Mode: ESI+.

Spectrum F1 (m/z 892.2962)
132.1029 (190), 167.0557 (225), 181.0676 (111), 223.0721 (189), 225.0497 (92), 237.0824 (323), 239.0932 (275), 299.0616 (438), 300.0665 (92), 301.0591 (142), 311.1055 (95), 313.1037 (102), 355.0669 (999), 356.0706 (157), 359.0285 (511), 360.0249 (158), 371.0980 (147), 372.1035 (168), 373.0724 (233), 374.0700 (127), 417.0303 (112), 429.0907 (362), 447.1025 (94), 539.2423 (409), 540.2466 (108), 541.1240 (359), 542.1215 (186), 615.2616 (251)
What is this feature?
Likely siloxane background ion. A better scan would help confirm this. (p = 0.93). Observed at 619 s.

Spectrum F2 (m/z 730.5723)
184.0731 (999, C5H15NO4P+), 195.0025 (316), 306.2826 (44), 589.5529 (314, C39H73O3+), 590.5579 (173)
Identity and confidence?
Tentative composition C41H81NO7P+. Class: Glycerophospholipids. A better scan would help confirm this. (p = 0.89). Observed at 513 s.

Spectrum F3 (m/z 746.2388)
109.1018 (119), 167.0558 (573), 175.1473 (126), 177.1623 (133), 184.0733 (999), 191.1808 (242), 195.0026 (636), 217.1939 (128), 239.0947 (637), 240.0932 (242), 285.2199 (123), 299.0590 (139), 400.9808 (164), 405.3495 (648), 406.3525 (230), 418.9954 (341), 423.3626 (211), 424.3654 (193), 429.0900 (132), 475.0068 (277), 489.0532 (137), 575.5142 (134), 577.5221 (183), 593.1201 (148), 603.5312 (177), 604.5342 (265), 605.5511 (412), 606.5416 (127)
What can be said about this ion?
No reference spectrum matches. No formula scored well. Fragments with one fitting formula: 109.1018 C8H13+. Observed at 537 s.

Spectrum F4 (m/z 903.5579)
133.1065 (58), 253.1965 (52), 299.0631 (75), 325.2658 (75), 355.0682 (54), 358.1996 (56), 359.0268 (90), 503.2543 (196, C30H35N2O5+), 521.2495 (124, C29H35N3O6+•), 537.2480 (391, C32H33N4O4+), 538.2576 (457, C34H36NO5+), 539.2583 (250, C38H35O3+), 540.2470 (60, C32H34N3O5+), 565.2454 (632, C33H33N4O5+), 566.2535 (208, C35H36NO6+), 581.2809 (68), 606.2442 (72), 607.2540 (133, C35H35N4O6+), 622.2542 (71, C36H36N3O7+), 624.2540 (54), 625.2664 (999, C35H37N4O7+), 626.2730 (366, C35H38N4O7+•), 627.2762 (100), 799.5366 (57), 825.8970 (56), 885.5580 (149), 886.5497 (97), 903.5688 (441, C55H75N4O7+ (precursor))
Which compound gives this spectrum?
Tentatively C=Cc1c(C)c2cc3nc(c4c5nc(cc6[nH]c(cc1[nH]2)c(C)c6CC)C(C)=C5C(=O)OC4(O)C(=O)OC)C(CCC(=O)OCC=C(C)CCCC(C)CCCC(C)CCCC(C)C)C3C or a related isomer (C55H74N4O7, [M+H]+). A better scan would help confirm this. (p = 0.57). Observed at 443 s.
Candidates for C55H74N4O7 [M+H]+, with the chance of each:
  C=Cc1c(C)c2cc3nc(c4c5nc(cc6[nH]c(cc1[nH]2)c(C)c6CC)C(C)=C5C(=O)OC4(O)C(=O)OC)C(CCC(=O)OCC=C(C)CCCC(C)CCCC(C)CCCC(C)C)C3C 57%
  none of these 43%

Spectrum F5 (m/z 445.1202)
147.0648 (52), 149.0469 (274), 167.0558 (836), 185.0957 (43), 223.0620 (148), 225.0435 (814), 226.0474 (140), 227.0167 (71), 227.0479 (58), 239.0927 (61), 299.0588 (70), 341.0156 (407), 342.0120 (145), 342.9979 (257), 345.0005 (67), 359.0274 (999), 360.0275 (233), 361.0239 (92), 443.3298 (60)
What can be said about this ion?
Likely siloxane background ion. (p = 0.95). Observed at 476 s.

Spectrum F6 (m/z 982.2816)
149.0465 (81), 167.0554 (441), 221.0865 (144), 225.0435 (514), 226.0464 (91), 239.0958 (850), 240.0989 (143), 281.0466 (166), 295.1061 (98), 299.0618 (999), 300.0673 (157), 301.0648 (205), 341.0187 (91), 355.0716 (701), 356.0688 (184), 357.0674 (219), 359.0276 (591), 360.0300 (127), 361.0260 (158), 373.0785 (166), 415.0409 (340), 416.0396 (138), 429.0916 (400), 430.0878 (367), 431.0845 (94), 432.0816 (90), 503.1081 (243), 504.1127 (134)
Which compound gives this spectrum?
Likely siloxane background ion. (p = 0.95). Observed at 456 s.

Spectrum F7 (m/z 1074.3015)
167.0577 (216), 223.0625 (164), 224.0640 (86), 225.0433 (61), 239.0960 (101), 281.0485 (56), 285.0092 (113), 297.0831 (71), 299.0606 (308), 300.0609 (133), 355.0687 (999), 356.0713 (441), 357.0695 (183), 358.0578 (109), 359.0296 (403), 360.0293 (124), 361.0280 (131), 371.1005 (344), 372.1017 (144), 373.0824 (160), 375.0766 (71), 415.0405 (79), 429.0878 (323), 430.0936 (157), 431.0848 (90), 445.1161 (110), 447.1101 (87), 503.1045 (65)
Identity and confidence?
Likely siloxane background ion. (p = 0.95). Observed at 673 s.

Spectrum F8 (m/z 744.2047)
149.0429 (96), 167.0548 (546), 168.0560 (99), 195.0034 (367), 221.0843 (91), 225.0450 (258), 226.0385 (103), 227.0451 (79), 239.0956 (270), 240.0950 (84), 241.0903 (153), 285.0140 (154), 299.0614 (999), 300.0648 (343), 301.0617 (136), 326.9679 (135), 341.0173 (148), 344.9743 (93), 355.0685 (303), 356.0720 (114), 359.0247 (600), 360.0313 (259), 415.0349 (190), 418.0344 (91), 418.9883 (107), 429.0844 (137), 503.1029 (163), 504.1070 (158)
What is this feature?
Likely siloxane background ion. (p = 0.95). Observed at 679 s.

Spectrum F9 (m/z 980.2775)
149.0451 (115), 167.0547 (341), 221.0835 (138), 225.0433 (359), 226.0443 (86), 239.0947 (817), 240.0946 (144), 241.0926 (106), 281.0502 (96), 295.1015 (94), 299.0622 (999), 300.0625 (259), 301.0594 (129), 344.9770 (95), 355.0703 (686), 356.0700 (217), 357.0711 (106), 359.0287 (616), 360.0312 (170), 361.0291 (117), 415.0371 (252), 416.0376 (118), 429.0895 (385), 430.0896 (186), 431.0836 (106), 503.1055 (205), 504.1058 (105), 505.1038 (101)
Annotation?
Likely siloxane background ion. (p = 0.95). Observed at 539 s.

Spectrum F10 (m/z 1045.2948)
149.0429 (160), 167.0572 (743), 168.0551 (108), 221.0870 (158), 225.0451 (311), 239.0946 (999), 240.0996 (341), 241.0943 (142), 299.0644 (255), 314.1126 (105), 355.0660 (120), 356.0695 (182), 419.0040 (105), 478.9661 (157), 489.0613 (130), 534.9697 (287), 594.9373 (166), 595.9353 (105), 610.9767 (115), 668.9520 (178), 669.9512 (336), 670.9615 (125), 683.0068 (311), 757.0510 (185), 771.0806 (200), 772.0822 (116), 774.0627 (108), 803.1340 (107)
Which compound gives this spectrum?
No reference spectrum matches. No formula scored well. Fragments with one fitting formula: 168.0551 C10H6N3+. Observed at 624 s.

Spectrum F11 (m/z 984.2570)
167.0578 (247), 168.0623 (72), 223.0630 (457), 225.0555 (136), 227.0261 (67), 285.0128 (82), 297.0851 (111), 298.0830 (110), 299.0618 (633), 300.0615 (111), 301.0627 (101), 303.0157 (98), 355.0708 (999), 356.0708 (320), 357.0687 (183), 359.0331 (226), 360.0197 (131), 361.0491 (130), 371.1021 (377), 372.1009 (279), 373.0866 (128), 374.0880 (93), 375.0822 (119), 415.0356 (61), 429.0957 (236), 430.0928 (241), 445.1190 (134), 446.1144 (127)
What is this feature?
Likely siloxane background ion. (p = 0.95). Observed at 723 s.

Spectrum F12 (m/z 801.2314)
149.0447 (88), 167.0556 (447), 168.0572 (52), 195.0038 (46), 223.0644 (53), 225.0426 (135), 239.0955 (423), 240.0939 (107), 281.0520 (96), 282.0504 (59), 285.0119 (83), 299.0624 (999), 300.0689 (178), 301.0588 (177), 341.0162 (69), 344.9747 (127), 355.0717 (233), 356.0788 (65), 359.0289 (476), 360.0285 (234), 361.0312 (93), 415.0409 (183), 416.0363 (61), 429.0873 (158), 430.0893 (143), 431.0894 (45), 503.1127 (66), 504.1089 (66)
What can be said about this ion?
Likely siloxane background ion. (p = 0.95). Observed at 701 s.

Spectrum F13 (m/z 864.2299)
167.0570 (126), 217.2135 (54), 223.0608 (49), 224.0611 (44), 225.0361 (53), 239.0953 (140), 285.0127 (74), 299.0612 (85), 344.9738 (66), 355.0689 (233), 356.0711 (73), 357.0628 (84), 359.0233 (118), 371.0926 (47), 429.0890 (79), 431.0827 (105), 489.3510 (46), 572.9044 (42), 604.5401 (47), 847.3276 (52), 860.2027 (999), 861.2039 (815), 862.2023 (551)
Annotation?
Likely siloxane background ion. A better scan would help confirm this. (p = 0.93). Observed at 566 s.

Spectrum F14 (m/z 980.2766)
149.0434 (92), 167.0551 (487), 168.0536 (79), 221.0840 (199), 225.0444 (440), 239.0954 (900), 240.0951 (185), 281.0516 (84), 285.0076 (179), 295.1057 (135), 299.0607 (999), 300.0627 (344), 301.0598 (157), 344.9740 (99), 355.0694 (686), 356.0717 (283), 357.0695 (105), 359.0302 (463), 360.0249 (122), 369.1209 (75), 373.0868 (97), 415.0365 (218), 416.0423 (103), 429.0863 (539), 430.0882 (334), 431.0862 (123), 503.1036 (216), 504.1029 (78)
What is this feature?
Likely siloxane background ion. (p = 0.95). Observed at 476 s.

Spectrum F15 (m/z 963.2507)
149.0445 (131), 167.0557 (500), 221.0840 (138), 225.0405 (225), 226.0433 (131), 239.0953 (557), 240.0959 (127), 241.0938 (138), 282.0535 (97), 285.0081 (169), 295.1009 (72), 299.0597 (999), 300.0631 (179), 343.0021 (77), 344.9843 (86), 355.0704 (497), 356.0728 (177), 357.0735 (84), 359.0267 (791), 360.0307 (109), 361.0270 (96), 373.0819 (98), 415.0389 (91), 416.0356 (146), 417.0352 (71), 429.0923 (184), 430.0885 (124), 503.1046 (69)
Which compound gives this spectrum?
Likely siloxane background ion. (p = 0.95). Observed at 486 s.

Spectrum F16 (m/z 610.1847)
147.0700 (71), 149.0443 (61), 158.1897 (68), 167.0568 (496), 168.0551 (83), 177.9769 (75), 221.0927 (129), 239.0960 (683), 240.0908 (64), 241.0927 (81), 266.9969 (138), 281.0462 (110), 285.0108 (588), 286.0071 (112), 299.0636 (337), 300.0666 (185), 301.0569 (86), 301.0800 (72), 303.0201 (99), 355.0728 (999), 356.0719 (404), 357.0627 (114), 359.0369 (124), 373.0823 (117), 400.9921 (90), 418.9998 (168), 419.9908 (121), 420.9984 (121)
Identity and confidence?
Likely siloxane background ion. (p = 0.95). Observed at 772 s.

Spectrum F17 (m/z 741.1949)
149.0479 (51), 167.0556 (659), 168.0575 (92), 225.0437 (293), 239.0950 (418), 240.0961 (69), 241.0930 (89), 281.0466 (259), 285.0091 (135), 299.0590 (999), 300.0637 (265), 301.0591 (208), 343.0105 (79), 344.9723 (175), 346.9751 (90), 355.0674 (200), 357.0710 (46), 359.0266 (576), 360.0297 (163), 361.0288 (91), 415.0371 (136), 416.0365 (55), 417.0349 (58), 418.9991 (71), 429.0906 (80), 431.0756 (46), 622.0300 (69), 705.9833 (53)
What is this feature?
Likely siloxane background ion. (p = 0.95). Observed at 757 s.

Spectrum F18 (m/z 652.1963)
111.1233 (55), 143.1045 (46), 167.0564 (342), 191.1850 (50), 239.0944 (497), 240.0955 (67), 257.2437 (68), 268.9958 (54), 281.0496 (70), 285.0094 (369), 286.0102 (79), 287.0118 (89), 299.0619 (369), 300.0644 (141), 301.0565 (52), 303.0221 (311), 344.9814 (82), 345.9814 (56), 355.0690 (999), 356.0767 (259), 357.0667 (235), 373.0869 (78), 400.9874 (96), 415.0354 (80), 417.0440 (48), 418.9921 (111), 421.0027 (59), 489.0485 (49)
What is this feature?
Likely siloxane background ion. (p = 0.95). Observed at 608 s.

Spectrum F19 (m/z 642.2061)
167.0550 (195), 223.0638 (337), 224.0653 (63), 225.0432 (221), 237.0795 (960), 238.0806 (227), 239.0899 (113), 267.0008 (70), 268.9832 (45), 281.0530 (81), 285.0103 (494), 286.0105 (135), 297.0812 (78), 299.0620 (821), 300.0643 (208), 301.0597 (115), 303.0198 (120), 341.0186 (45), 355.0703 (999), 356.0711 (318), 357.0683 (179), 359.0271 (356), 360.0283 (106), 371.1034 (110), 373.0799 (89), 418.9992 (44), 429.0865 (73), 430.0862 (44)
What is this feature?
Likely siloxane background ion. (p = 0.95). Observed at 534 s.

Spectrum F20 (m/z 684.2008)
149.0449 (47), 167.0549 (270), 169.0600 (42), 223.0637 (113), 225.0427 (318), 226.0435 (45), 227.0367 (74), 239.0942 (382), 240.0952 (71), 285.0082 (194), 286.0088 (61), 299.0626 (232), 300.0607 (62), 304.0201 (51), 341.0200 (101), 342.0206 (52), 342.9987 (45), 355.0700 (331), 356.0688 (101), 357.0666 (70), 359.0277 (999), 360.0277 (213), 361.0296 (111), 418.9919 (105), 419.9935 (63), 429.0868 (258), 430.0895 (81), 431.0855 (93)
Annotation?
Likely siloxane background ion. (p = 0.95). Observed at 676 s.

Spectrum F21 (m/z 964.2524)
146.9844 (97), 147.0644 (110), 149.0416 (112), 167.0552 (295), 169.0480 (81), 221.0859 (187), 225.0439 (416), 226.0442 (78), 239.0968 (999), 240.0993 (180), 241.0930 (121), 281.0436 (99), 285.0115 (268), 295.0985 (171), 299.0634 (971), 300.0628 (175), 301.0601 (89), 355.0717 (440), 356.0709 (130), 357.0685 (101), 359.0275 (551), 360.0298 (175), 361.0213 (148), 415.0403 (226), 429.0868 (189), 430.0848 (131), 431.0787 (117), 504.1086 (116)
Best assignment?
Likely siloxane background ion. (p = 0.95). Observed at 491 s.

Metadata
Acquired on: maXis
Run type: blank
Method: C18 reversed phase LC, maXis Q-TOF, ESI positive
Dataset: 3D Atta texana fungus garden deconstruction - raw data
Keywords: Atta texana, Fungus-growing Atta texana
Accession: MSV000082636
